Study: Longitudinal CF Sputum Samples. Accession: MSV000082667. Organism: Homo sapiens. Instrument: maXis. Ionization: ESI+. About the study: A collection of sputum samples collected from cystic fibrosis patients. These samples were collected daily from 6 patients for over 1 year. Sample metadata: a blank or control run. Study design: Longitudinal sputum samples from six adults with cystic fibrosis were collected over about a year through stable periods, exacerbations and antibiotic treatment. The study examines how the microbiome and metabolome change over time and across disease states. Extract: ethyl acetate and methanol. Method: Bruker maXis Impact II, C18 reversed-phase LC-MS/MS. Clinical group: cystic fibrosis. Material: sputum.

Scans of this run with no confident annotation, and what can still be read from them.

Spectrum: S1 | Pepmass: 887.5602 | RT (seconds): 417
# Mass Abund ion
627.5322 1.00 C41H71O4+
341.3026 0.43 C21H41O3+
283.0205 0.38
628.5369 0.32
629.5468 0.31 C41H73O4+
203.1787 0.11 C15H23+
630.5693 0.10
184.0778 0.08
631.5578 0.06
267.2760 0.06
342.3054 0.05
606.5532 0.05
712.5233 0.05
605.5390 0.04
343.2594 0.04 C23H35O2+
848.9941 0.04
603.5348 0.04 C39H71O4+
345.2455 0.04
627.7523 0.04
568.2266 0.04
95.0880 0.04
429.3342 0.04
489.1913 0.03
125.1355 0.03
137.1325 0.03
593.8184 0.03
844.4897 0.03
187.1842 0.03
490.3634 0.03
201.0703 0.03
685.8492 0.03
843.9651 0.03
187.1463 0.03
885.5600 0.03
321.2875 0.03
343.3146 0.03
Probably PI 38:4, C47H83O13P, as [M+H]+. A better scan would help confirm this.

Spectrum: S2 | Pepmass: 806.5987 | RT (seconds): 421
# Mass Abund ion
184.0747 1.00
361.2723 0.11 C23H37O3+
337.2682 0.08
605.5483 0.08 C39H73O4+
603.5295 0.07
619.5646 0.07 C40H75O4+
665.5831 0.07
184.1061 0.06
146.0016 0.05
749.5198 0.05
605.5925 0.05
806.5876 0.04
408.2061 0.04
554.8092 0.04
606.5559 0.04
264.2684 0.04
366.2465 0.04
711.9443 0.04
211.1276 0.04
365.3017 0.04
374.2726 0.04
131.0883 0.03
804.5436 0.03
625.5349 0.03
557.7964 0.03
185.0835 0.03
487.2409 0.03
243.1174 0.03
360.2216 0.03
129.0554 0.03
661.0770 0.03
339.2893 0.03
362.3588 0.03
195.0401 0.03
287.2690 0.03
146.9979 0.03
Tentative composition C47H85NO7P+. A better scan would help confirm this.

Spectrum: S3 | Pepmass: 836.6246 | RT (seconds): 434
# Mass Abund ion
184.0755 1.00
361.2736 0.19 C23H37O3+
185.0769 0.15
577.5175 0.13
651.5320 0.12
578.5259 0.10
655.5731 0.08
123.0852 0.06
717.3663 0.06
834.6299 0.06
653.5928 0.05
133.0993 0.05 C10H13+
630.5512 0.05
748.4587 0.05
777.5900 0.05 C45H87KO5P+ (loss of C2H5NO)
748.5287 0.05
131.0865 0.05 C10H11+
635.5287 0.05
834.4757 0.05
179.0483 0.04 C13H7O+
824.7847 0.04
330.2799 0.04 C22H36NO+
645.7171 0.04
782.5927 0.04 C47H86KNO3P+ (loss of 3 H2O)
307.1918 0.04
340.2905 0.04
803.0731 0.04
776.5664 0.04
834.5220 0.04
398.2670 0.04
462.2187 0.04
575.5413 0.04
653.5412 0.04
833.6257 0.04
361.2376 0.04
649.5013 0.04
Tentative composition C47H92KNO6P+. This ion alone may not settle the call.

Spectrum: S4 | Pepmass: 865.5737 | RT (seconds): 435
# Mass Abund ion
603.5324 1.00 C39H71O4+
605.5453 0.52
606.5491 0.44
604.5447 0.37
184.0736 0.14
607.5627 0.08 C39H75O4+
603.6061 0.07 C41H79O2+
545.7589 0.07
607.6005 0.07 C40H79O3+
285.2699 0.07
391.1650 0.06
533.1328 0.06
337.2715 0.06 C21H37O3+
598.8619 0.06
602.5398 0.06
832.5612 0.06
605.6456 0.06
349.2690 0.05
361.2689 0.05
611.4044 0.05
427.3107 0.05
608.5602 0.05
862.1657 0.05
137.0934 0.05
493.1972 0.05
781.5450 0.05
451.7189 0.05
588.3885 0.05
321.1640 0.05 C25H21+
161.1324 0.05 C12H17+
810.6291 0.04
807.5503 0.04
163.1488 0.04 C12H19+
606.4256 0.04
427.2644 0.04
763.4951 0.04 C43H72O9P+
A weak lead: PI 36:1, C45H85O13P, [M+H]+. A better scan would help confirm this.

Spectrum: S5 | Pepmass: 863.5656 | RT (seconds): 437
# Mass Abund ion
603.5372 1.00 C39H71O4+
605.5481 0.73 C39H73O4+
604.5308 0.49
265.2490 0.19
601.5202 0.18 C39H69O4+
109.1072 0.15
184.0714 0.15
341.3118 0.14
606.5627 0.14
602.5309 0.13
339.2865 0.13 C21H39O3+
739.6439 0.12
861.1507 0.10
95.0879 0.09
147.0797 0.09 C10H11O+
607.5731 0.09
111.0883 0.08
553.9327 0.07
266.2691 0.07
802.8431 0.07
366.0353 0.07
239.2460 0.07
184.0928 0.07
366.1538 0.07
835.8167 0.07
860.4987 0.06
237.1378 0.06
520.5099 0.06
327.2995 0.06
555.1892 0.06
626.3472 0.06
204.0883 0.06
251.1220 0.06
796.5286 0.06
247.2502 0.06
497.2393 0.06
Tentative composition C45H84O13P+.

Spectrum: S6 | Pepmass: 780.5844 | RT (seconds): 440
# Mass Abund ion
184.0751 1.00
389.2992 0.20
361.2718 0.18 C23H37O3+
337.2718 0.16 C21H37O3+
339.2849 0.15
387.2871 0.11 C25H39O3+
641.5917 0.10
388.2915 0.09
390.3125 0.09
392.2889 0.09 C20H43NO4P+
639.5636 0.08
640.5834 0.06
171.1126 0.06
361.3289 0.06 C21H45O4+
338.2746 0.06
362.2774 0.05
420.3159 0.05
363.2858 0.05 C23H39O3+
592.5332 0.05
638.5696 0.05
637.5546 0.05
307.3155 0.05
778.5748 0.04
185.0723 0.04
205.1999 0.04
341.2994 0.04
723.4758 0.04
340.2876 0.04
418.3104 0.04
601.5113 0.04
199.1493 0.04
421.3317 0.04
91.0608 0.04
328.0927 0.04
157.1414 0.04
127.1511 0.04
Tentative composition C45H83NO7P+.

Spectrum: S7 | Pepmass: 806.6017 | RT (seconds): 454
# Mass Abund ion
184.0742 1.00
361.2723 0.11 C23H37O3+
625.5220 0.05 C41H69O4+
667.6024 0.04
749.5044 0.04
146.9807 0.04
362.2783 0.03
125.0026 0.03
665.5636 0.03
199.1461 0.03
363.2857 0.03
446.3390 0.02
603.5234 0.02
605.5549 0.02
804.5362 0.02
337.2649 0.02
129.0561 0.02
Tentative composition C47H85NO7P+. A better scan would help confirm this.

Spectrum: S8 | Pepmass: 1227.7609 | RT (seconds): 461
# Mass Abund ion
366.1397 1.00 C14H24NO10+
368.1434 0.13
168.0702 0.12
367.1501 0.11
538.5148 0.09
184.0748 0.08
520.5060 0.07
502.4965 0.07 C34H64NO+
169.0708 0.07 C5H13O6+
521.5105 0.06
690.2728 0.06
682.5427 0.06
690.2448 0.05
138.0481 0.05
528.1890 0.05
204.0874 0.04 C8H14NO5+
770.6137 0.04 C44H84NO9+
138.0682 0.04
845.6464 0.04
205.0912 0.04
713.2833 0.04
740.5609 0.04
522.5126 0.04
721.5864 0.04
1205.1642 0.03
886.5559 0.03
837.7089 0.03
174.9727 0.03
766.5602 0.03
862.6130 0.03
747.5951 0.03
798.5867 0.03
539.5048 0.03
682.5970 0.03
909.5458 0.03
1210.7925 0.03
Tentative composition C60H111N2O23+.
Possible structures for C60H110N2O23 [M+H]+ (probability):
Gb4Cer d18:1/16:0, CCCCCCCCCCCCCC=CC(O)C(COC1OC(CO)C(OC2OC(CO)C(OC3OC(CO)C(O)C(OC4OC(CO)C(O)C(O)C4NC(C)=O)C3O)C(O)C2O)C(O)C1O)NC(=O)CCCCCCCCCCCCCCC, p=0.10
GA1 d18:1/16:0, CCCCCCCCCCCCCC=CC(O)C(COC1OC(CO)C(OC2OC(CO)C(OC3OC(CO)C(O)C(OC4OC(CO)C(O)C(O)C4O)C3NC(C)=O)C(O)C2O)C(O)C1O)NC(=O)CCCCCCCCCCCCCCC, p=0.08
GA1 d18:0/32:6, CCCCCCCCCC=CCCCCC(=O)NC(COC1OC(CO)C(OC2OC(CO)C(OC3OC(CO)C(O)C(OC4OC(CO)C(O)C(O)C4O)C3NC(C)=O)C(O)C2O)C(O)C1O)C(O)CCCCCCCCCCCCCCC, p=0.08
GA1 d18:0/28:5, CCCCCCC=CCCCCCCCC(=O)NC(COC1OC(CO)C(OC2OC(CO)C(OC3OC(CO)C(O)C(OC4OC(CO)C(O)C(O)C4O)C3NC(C)=O)C(O)C2O)C(O)C1O)C(O)CCCCCCCCCCCCCCC, p=0.06
GA1 d20:0/14:1, CCCCC=CCCCCCCCC(=O)NC(COC1OC(CO)C(OC2OC(CO)C(OC3OC(CO)C(O)C(OC4OC(CO)C(O)C(O)C4O)C3NC(C)=O)C(O)C2O)C(O)C1O)C(O)CCCCCCCCCCCCCCCCC, p=0.05
something else, p=0.63

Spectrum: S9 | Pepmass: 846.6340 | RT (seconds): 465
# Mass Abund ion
184.0743 1.00
659.6006 0.16 C43H79O4+
807.9963 0.16
846.6337 0.13 C48H90NNaO7P+ (precursor)
185.0795 0.11
790.5340 0.06
262.0627 0.06
844.6344 0.05
844.5685 0.05
791.5870 0.05
496.1959 0.05
342.2983 0.05 C20H40NO3+
184.1150 0.05
737.2751 0.05
842.7040 0.05
795.9312 0.04
491.2629 0.04
283.0192 0.04
361.2718 0.04
282.0231 0.04
644.6263 0.04
564.2184 0.04
713.1609 0.04
805.5122 0.04
343.1919 0.04
565.2276 0.04
798.5493 0.04
647.6342 0.03
668.9040 0.03
774.5428 0.03
787.5815 0.03
224.1062 0.03
492.1625 0.03
567.2137 0.03
420.0882 0.03
695.1748 0.03
Tentative composition C48H90NNaO7P+. This ion alone may not settle the call.

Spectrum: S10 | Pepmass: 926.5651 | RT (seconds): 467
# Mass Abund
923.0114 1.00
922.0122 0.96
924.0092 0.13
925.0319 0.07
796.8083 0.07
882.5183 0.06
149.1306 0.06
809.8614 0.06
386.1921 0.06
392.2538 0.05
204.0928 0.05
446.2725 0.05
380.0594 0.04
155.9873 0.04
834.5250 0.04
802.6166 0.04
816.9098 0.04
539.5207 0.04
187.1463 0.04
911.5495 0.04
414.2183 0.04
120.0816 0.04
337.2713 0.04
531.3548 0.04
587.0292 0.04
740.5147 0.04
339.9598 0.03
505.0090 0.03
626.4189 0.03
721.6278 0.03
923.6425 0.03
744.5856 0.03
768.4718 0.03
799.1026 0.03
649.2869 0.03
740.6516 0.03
Tentative composition C47H86NNaO13P+. This ion alone may not settle the call. Some main peaks are unassigned, so the spectrum may be mixed.

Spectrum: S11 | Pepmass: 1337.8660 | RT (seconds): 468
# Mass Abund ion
366.1387 1.00 C14H24NO10+
367.1355 0.14
605.5485 0.12
739.6189 0.08
1319.8680 0.07
725.5610 0.07
836.9216 0.07
746.5157 0.07
914.5384 0.07
786.5916 0.07
1023.3647 0.07
817.5895 0.07
794.5669 0.06
627.5159 0.06
1105.5863 0.06
657.2203 0.06
691.2570 0.06
845.6106 0.06
740.5443 0.05
657.2575 0.05
718.5686 0.05
368.1474 0.05 C21H22NO5+
750.5383 0.05
823.6412 0.05
630.6292 0.05
204.0816 0.05 C15H10N+
632.6442 0.05
521.5181 0.05
810.5923 0.04
833.5641 0.04
770.6077 0.04
Tentative composition C68H125N2O23+.
Possible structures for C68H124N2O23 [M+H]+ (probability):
Gb4Cer d18:1/24:1, CCCCCCCCC=CCCCCCCCCCCCCCC(=O)NC(COC1OC(CO)C(OC2OC(CO)C(OC3OC(CO)C(O)C(OC4OC(CO)C(O)C(O)C4NC(C)=O)C3O)C(O)C2O)C(O)C1O)C(O)C=CCCCCCCCCCCCCC, p=0.13
GA1 d18:1/24:1, CCCCCCCCC=CCCCCCCCCCCCCCC(=O)NC(COC1OC(CO)C(OC2OC(CO)C(OC3OC(CO)C(O)C(OC4OC(CO)C(O)C(O)C4O)C3NC(C)=O)C(O)C2O)C(O)C1O)C(O)C=CCCCCCCCCCCCCC, p=0.07
GA1 d20:0/22:2, CCCCCC=CCC=CCCCCCCCCCCCC(=O)NC(COC1OC(CO)C(OC2OC(CO)C(OC3OC(CO)C(O)C(OC4OC(CO)C(O)C(O)C4O)C3NC(C)=O)C(O)C2O)C(O)C1O)C(O)CCCCCCCCCCCCCCCCC, p=0.06
iGb4Cer d18:1/24:1, CCCCCCCCC=CCCCCCCCCCCCCCC(=O)NC(COC1OC(CO)C(OC2OC(CO)C(O)C(OC3OC(CO)C(O)C(OC4OC(CO)C(O)C(O)C4NC(C)=O)C3O)C2O)C(O)C1O)C(O)C=CCCCCCCCCCCCCC, p=0.04
GA1 d20:1/22:1, CCCCCCCCC=CCCCCCCCCCCCC(=O)NC(COC1OC(CO)C(OC2OC(CO)C(OC3OC(CO)C(O)C(OC4OC(CO)C(O)C(O)C4O)C3NC(C)=O)C(O)C2O)C(O)C1O)C(O)C=CCCCCCCCCCCCCCCC, p=0.03
something else, p=0.67

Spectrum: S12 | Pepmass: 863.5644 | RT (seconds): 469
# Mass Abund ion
603.5300 1.00
605.5412 0.73
606.5568 0.41
604.5386 0.39
184.0731 0.22
264.2669 0.20
520.5089 0.12
263.2367 0.12 C18H31O+
521.5023 0.12 C38H65+
602.5203 0.10
844.6031 0.10
677.5419 0.08 C38H78O7P+
97.1174 0.08
283.0239 0.08
399.3559 0.08
846.6223 0.08
502.5024 0.07
601.5225 0.07 C39H69O4+
340.2913 0.07
212.1159 0.07
361.2812 0.07
390.3308 0.07
607.5519 0.06
603.6221 0.06
129.1070 0.06
655.5791 0.06 C40H80O4P+
189.1685 0.06
504.5173 0.06
385.2615 0.06
109.1066 0.06
578.8664 0.06
861.9553 0.06
597.4188 0.06
767.4825 0.06 C42H72O10P+ (loss of C3H12O3)
265.2718 0.06
804.5524 0.06
Ion C45H84O13P+, likely [M+H]+ of C45H83O13P; structure open. Class: Glycerophospholipids.

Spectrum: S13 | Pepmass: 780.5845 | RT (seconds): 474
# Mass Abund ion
184.0747 1.00
389.3032 0.16 C25H41O3+
361.2738 0.15 C23H37O3+
146.9820 0.10
337.2718 0.09 C21H37O3+
387.2867 0.08 C25H39O3+
641.5886 0.06 C43H77O3+
185.0765 0.06
339.2844 0.06
392.2939 0.06
362.2769 0.06
388.2872 0.06
184.1112 0.04 C13H14N+
109.1023 0.04
93.0739 0.04
189.1694 0.04
390.2769 0.03
637.5560 0.03
145.1007 0.03
418.3059 0.03
95.0902 0.03
203.1837 0.03
157.1034 0.03
171.1156 0.03
335.3362 0.02
592.5267 0.02
363.2750 0.02
639.5696 0.02
294.3162 0.02
338.2835 0.02
419.3183 0.02
420.3193 0.02
391.2914 0.02
121.1002 0.02
Tentative composition C45H83NO7P+.

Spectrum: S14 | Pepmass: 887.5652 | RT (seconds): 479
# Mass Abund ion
627.5319 1.00
629.5439 0.35
628.5383 0.34
341.3055 0.32 C21H41O3+
283.0209 0.17
184.0738 0.13
885.5296 0.09
887.5745 0.07
630.5481 0.07
201.1267 0.05 C14H17O+
631.5690 0.04 C41H75O4+
343.2633 0.04
173.1255 0.04
147.1015 0.03
836.3929 0.03
627.8748 0.03
760.7592 0.03
203.1833 0.03
213.1631 0.03
269.2255 0.03
557.3768 0.03
477.2337 0.03
185.0703 0.03
590.3328 0.03
885.7673 0.03
462.2513 0.03
125.0706 0.03
387.2903 0.03
229.1590 0.03
625.5386 0.03
363.2880 0.03
137.0965 0.02
768.5818 0.02
658.4568 0.02
667.6058 0.02
527.2385 0.02
A weak lead: PI 36:1, C45H85O13P, [M+Na]+. This ion alone may not settle the call.

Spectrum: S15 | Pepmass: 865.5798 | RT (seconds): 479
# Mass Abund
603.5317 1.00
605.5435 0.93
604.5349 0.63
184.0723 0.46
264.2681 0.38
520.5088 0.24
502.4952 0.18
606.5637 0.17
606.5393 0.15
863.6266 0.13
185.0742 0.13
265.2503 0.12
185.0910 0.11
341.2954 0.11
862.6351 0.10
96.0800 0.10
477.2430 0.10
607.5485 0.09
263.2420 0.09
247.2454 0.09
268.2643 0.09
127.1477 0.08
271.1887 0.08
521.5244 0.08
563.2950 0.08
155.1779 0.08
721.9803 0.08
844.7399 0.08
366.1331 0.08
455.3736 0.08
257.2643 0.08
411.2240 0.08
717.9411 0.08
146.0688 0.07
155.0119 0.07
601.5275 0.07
Low-mass fragments fit 155.1779 C11H23+, 127.1477 C9H19+. No confident formula. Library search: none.

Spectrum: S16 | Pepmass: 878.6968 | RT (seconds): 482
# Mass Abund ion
184.0753 1.00
605.5464 0.14 C39H73O4+
878.6893 0.11 C52H97NO7P+ (precursor)
603.5306 0.08 C39H71O4+
604.5326 0.07
186.0738 0.05
86.1010 0.04
817.5864 0.04
184.1261 0.04
614.8076 0.04
625.5237 0.04
204.0910 0.03
818.6098 0.03
721.5683 0.03
447.2099 0.03
391.2318 0.03
375.2146 0.03
384.1507 0.03
601.4762 0.03
536.4943 0.03
732.3309 0.03
616.5222 0.03
616.5621 0.03
287.1935 0.02
433.3077 0.02
459.1993 0.02
632.6021 0.02
823.5190 0.02
168.0677 0.02
713.4985 0.02
819.5922 0.02
490.3975 0.02
390.2678 0.02
875.6860 0.02
A weak lead: PC O-44:5, C52H96NO7P, [M+H]+.
